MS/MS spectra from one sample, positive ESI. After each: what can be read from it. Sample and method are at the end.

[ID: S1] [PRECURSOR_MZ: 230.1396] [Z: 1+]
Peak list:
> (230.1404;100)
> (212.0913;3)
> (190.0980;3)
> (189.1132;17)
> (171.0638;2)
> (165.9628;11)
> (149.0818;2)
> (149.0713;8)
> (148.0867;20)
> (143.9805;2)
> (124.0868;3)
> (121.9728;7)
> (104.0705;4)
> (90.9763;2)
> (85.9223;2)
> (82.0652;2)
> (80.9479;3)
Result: Ion formula probably C12H16N5+. A better scan would help confirm this. Elutes at 5.2 min.
Assigned peaks: 82.0652 C5H8N+; 124.0868 C6H10N3+; 148.0867 C8H10N3+ loss of C4H6N2; 149.0818 C7H9N4+ loss of C5H7N; 189.1132 C10H13N4+ loss of C2H3N; 230.1404 C12H16N5+ (precursor)

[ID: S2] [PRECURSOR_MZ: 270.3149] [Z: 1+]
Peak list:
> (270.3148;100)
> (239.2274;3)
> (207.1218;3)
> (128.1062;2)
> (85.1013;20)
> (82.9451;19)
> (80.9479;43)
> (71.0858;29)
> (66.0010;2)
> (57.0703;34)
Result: Composition C18H40N+; not identified further. A better scan would help confirm this. Elutes at 5.2 min.
Assigned peaks: 57.0703 C4H9+; 71.0858 C5H11+; 85.1013 C6H13+; 270.3148 C18H40N+ (precursor)

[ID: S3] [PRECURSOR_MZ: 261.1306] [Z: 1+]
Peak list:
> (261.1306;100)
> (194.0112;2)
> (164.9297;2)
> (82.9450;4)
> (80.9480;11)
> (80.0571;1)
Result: Composition C10H22NaO6+; not identified further. This ion alone may not settle the call. Elutes at 5.2 min.

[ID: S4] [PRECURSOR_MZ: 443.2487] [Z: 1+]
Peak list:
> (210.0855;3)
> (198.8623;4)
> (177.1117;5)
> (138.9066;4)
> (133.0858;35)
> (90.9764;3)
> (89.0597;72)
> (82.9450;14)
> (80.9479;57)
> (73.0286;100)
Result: Likely formula C19H38O11 ([M+H]+, ion C19H39O11+). Elutes at 5.2 min.
Assigned peaks: 73.0286 C3H5O2+; 89.0597 C4H9O2+; 177.1117 C8H17O4+
Ranked candidates for C19H38O11 [M+H]+: O=COCCOCCOCCOCCOCCOCCOCCOCCOCCO (in silico), p=0.17; O=C(O)CCOCCOCCOCCOCCOCCOCCOCCOCCO, p=0.05; none of these, p=0.78

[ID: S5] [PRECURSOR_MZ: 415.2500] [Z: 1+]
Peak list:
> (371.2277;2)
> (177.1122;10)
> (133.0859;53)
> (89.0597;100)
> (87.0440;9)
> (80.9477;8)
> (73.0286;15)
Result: Small ions: 89.0597 C4H9O2+, 87.0440 C4H7O2+, 73.0286 C3H5O2+. Ranked ion formulas (unconfirmed): C22H39O5S+ (72% of fragment height). Elutes at 5.2 min.

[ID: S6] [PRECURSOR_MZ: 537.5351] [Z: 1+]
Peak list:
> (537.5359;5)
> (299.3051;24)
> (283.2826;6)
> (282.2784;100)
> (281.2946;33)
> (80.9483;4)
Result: Tentatively N-[2-(hexadecanoylamino)ethyl]hexadecanamide, CCCCCCCCCCCCCCCC(=O)NCCNC(=O)CCCCCCCCCCCCCCC or a related isomer (C34H68N2O2, [M+H]+). Class: Fatty Acyls. Elutes at 5.2 min.
Assigned peaks: 281.2946 C18H37N2+; 282.2784 C18H36NO+; 299.3051 C18H39N2O+; 537.5359 C34H69N2O2+ (precursor)
Ranked candidates for C34H68N2O2 [M+H]+: N-[2-(hexadecanoylamino)ethyl]hexadecanamide, CCCCCCCCCCCCCCCC(=O)NCCNC(=O)CCCCCCCCCCCCCCC, p=0.68; none of these, p=0.32

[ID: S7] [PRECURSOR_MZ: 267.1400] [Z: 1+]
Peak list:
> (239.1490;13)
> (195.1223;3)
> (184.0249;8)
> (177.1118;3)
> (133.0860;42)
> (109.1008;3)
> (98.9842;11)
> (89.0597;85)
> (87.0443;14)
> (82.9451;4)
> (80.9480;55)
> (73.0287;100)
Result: Small ions: 89.0597 C4H9O2+, 87.0443 C4H7O2+, 73.0287 C3H5O2+. Elutes at 5.2 min.

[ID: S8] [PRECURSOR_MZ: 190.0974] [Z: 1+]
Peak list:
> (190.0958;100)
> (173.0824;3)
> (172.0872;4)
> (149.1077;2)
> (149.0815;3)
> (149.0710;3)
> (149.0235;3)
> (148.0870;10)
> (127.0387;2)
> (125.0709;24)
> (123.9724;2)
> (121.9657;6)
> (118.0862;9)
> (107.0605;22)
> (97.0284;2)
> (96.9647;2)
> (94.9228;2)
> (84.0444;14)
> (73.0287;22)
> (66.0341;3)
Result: Mass differences fit H2O to 172.0872, C2H2O to 148.0870. Small ions: 107.0605 C6H7N2+, 84.0444 C4H6NO+, 66.0341 C4H4N+. Elutes at 5.2 min.

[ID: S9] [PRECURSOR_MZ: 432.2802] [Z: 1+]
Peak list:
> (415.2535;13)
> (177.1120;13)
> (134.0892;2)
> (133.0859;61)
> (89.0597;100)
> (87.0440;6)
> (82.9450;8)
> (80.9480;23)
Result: [M+NH4]+ of C18H38O10, probably Nonaethylene glycol, OCCOCCOCCOCCOCCOCCOCCOCCOCCO. Class: Organooxygen compounds. Elutes at 5.3 min.
Assigned peaks: 87.0440 C4H7O2+; 89.0597 C4H9O2+ from *CCOCCO; 177.1120 C8H17O4+ from *CCOCCOCCOCCO; 415.2535 C18H39O10+ loss of NH3
Ranked candidates for C18H38O10 [M+NH4]+: Nonaethylene glycol, OCCOCCOCCOCCOCCOCCOCCOCCOCCO, p=0.86; none of these, p=0.14

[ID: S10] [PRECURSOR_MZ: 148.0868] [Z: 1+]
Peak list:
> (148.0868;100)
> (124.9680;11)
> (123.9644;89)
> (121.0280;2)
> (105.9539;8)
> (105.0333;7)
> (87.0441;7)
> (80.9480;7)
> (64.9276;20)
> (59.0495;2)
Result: Ion formula probably C8H10N3+. A better scan would help confirm this. Much of the strong signal is not assigned to this ion. Elutes at 5.3 min.

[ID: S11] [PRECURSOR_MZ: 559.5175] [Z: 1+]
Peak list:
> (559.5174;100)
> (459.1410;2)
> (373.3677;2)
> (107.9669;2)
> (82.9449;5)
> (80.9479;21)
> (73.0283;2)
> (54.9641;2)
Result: Reads as inorganic or metal-containing ion. A better scan would help confirm this. Elutes at 5.3 min.

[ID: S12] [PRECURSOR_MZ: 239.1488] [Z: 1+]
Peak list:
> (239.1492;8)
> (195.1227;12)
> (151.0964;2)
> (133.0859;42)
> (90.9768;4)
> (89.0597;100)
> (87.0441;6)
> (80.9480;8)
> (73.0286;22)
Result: [M+H]+ of C10H22O6, probably pentaethylene glycol, OCCOCCOCCOCCOCCO. Class: Organooxygen compounds. Elutes at 5.3 min.
Assigned peaks: 73.0286 C3H5O2+; 87.0441 C4H7O2+; 89.0597 C4H9O2+ from *CCOCCO; 195.1227 C8H19O5+ loss of C2H4O; 239.1492 C10H23O6+ (precursor)
Ranked candidates for C10H22O6 [M+H]+: pentaethylene glycol, OCCOCCOCCOCCOCCO, p=0.88; none of these, p=0.12

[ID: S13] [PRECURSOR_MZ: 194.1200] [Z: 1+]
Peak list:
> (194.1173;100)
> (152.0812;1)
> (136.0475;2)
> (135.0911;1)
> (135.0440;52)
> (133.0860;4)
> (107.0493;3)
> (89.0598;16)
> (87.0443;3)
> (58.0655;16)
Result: Likely formula C11H15NO2 ([M+H]+, ion C11H16NO2+). Elutes at 5.3 min.
Assigned peaks: 58.0655 C3H8N+; 87.0443 C4H7O2+; 107.0493 C7H7O+ loss of C4H9NO; 135.0440 C8H7O2+ loss of C3H9N; 194.1173 C11H16NO2+ (precursor)
Ranked candidates for C11H15NO2 [M+H]+: Butyl 4-aminobenzoate, CCCCOC(=O)c1ccc(N)cc1, p=0.20; pentyl pyridine-4-carboxylate, CCCCCOC(=O)c1ccncc1, p=0.04; none of these, p=0.76

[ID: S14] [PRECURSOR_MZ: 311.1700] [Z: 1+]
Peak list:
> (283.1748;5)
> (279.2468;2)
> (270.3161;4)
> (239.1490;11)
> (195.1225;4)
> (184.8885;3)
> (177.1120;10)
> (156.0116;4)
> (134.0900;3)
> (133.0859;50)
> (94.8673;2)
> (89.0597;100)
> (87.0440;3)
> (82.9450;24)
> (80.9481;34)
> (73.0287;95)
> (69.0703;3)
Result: Tentatively O=COCCOCCOCCOCCOCCOCCO or a related isomer (C13H26O8, [M+H]+). Elutes at 5.3 min.
Assigned peaks: 73.0287 C3H5O2+; 89.0597 C4H9O2+; 177.1120 C8H17O4+; 239.1490 C10H23O6+ loss of C3H4O2; 283.1748 C12H27O7+ loss of CO
Ranked candidates for C13H26O8 [M+H]+: O=COCCOCCOCCOCCOCCOCCO, p=0.46; none of these, p=0.54

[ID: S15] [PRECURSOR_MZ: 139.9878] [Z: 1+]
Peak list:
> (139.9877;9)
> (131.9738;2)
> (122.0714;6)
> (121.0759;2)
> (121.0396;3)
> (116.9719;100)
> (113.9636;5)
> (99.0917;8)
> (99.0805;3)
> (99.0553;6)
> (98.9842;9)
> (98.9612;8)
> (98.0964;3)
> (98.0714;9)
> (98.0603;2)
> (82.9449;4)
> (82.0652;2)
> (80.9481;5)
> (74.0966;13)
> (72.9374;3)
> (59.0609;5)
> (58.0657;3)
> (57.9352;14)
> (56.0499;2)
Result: Reads as nickel adduct ion (NiC4H6N2+). Elutes at 5.3 min.

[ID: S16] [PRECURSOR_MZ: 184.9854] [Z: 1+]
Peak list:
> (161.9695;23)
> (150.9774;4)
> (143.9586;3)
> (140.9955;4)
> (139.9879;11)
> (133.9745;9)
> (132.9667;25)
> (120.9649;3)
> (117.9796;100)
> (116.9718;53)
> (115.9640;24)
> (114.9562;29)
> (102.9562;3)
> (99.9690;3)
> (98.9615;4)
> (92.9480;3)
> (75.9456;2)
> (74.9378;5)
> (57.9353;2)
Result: Reads as inorganic or metal-containing ion. Elutes at 5.3 min.

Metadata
Source given for the study: environmental samples
Acquired on: Q Exactive
Preparation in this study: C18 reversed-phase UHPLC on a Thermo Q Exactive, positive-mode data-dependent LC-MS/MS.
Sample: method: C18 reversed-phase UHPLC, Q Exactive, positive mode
Project: EMP 500 Metabolomics
